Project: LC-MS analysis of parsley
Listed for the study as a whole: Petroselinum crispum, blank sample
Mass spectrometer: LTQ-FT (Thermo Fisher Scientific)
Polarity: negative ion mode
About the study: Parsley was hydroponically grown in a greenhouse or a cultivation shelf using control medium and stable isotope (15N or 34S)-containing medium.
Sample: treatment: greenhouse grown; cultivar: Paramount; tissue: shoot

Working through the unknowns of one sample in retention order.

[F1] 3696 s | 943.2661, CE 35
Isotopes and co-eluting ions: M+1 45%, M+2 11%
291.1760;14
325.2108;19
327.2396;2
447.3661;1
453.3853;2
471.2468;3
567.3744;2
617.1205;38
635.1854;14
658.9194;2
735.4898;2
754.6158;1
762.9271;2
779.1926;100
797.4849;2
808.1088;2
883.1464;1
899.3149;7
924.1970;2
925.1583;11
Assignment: Tentative composition C48H47O20-. This scan alone may not settle the call.

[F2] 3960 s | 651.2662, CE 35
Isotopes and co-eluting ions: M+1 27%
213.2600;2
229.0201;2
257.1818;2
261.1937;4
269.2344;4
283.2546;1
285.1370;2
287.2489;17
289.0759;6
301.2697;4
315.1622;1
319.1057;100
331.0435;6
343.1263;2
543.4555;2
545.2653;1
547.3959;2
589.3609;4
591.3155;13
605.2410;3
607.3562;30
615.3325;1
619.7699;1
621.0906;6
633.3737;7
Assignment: Tentative composition C32H43O14-. This scan alone may not settle the call.

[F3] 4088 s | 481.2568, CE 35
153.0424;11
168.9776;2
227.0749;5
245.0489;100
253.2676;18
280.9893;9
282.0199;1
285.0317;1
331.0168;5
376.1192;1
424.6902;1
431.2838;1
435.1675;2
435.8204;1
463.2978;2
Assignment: Candidate ion formulas, none certain: C24H37N2O8-, score 0.12. The spectrum may be mixed.

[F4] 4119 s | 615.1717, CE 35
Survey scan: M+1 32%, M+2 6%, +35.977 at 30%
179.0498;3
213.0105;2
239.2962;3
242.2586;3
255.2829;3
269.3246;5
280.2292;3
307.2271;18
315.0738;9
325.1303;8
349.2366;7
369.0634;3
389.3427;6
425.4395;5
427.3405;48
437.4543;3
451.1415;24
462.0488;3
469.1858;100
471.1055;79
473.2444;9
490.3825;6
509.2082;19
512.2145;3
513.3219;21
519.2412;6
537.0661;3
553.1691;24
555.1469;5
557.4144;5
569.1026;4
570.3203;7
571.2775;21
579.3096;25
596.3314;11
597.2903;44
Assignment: Tentative composition C30H31O14-.

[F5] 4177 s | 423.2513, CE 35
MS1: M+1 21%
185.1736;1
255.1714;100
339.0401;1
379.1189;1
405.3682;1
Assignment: Candidate ion formulas, none certain: C22H35N2O6-, score 0.11.

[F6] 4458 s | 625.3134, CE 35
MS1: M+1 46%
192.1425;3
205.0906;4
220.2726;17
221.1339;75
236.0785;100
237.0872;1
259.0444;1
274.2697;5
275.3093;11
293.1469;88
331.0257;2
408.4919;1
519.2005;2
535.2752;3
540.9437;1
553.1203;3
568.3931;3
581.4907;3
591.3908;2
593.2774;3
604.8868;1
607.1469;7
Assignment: Candidate ion formulas, none certain: C34H45N2O9-, score 0.16.

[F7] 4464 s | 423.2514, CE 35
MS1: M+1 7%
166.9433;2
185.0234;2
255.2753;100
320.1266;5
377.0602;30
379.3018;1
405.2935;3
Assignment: Tentative composition C20H40O7P-. Some main peaks are unassigned, so the spectrum may be mixed.

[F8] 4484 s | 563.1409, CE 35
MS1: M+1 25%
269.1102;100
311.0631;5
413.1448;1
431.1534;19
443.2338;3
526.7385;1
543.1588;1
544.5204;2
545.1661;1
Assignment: Tentative composition C26H27O14-. This scan alone may not settle the call. Some main peaks are unassigned, so the spectrum may be mixed.

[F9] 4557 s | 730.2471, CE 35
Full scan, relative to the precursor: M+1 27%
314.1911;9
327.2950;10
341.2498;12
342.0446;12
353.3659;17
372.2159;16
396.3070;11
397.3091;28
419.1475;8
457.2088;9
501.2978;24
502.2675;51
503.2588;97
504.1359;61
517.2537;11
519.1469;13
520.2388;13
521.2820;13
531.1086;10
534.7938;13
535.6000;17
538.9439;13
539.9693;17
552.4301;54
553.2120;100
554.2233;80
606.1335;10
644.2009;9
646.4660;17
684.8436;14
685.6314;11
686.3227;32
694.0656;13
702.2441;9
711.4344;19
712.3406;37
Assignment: Candidate ion formulas, none certain: C25H50NO19P2-, score 0.44.

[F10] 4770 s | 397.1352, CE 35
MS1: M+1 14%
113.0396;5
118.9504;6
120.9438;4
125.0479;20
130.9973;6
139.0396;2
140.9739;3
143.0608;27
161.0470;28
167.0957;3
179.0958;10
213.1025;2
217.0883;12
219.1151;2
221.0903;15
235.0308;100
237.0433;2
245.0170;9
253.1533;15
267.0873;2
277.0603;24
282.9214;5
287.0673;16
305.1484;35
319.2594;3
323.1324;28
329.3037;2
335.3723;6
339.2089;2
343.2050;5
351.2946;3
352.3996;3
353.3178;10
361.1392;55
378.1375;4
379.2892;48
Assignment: Unknown.

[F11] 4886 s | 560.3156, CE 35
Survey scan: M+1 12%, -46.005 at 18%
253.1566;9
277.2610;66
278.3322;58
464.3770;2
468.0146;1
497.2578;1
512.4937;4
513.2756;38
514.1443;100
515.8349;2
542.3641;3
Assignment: Tentative composition C28H47O11-. The selected precursor is its M+1 isotope peak.

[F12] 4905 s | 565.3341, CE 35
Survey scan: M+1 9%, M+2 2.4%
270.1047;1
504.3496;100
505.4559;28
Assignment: Tentative composition C27H51NO9P-. The selected precursor is its M+1 isotope peak.

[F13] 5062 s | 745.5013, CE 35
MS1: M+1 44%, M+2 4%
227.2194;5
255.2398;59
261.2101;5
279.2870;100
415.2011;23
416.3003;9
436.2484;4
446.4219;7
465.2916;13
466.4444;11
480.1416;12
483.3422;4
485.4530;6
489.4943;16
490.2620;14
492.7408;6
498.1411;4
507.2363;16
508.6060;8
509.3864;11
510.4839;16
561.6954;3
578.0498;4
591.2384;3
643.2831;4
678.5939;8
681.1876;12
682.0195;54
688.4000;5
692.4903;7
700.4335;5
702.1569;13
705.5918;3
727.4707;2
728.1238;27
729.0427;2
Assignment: Tentative composition C40H74O10P-. This scan alone may not settle the call. Some main peaks are unassigned, so the spectrum may be mixed.

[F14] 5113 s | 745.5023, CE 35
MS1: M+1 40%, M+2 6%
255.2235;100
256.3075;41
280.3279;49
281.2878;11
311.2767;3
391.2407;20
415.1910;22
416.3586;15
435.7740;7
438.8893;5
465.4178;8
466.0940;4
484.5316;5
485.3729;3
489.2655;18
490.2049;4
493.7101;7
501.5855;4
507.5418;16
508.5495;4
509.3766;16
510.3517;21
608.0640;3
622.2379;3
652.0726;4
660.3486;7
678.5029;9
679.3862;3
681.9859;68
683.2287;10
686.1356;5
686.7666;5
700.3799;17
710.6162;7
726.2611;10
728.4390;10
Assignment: Tentative composition C40H74O10P-.

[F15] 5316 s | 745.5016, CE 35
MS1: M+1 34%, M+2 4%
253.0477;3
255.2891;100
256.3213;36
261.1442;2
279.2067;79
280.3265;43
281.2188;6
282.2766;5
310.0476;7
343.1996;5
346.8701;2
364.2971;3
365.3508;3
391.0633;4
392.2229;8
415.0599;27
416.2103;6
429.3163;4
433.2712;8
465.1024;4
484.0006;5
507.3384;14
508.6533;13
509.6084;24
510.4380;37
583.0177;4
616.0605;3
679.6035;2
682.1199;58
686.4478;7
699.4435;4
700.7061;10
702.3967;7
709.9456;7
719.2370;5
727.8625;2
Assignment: Tentative composition C40H74O10P-. Some main peaks are unassigned, so the spectrum may be mixed.

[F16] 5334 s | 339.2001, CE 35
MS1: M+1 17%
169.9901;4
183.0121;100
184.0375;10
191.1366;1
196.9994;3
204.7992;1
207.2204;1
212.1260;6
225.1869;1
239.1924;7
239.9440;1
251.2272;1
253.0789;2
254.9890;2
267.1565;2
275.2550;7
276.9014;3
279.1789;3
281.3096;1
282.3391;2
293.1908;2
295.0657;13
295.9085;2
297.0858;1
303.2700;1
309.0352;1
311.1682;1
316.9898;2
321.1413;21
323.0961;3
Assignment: Candidate ion formulas, none certain: C19H31O3S-, score 0.13.
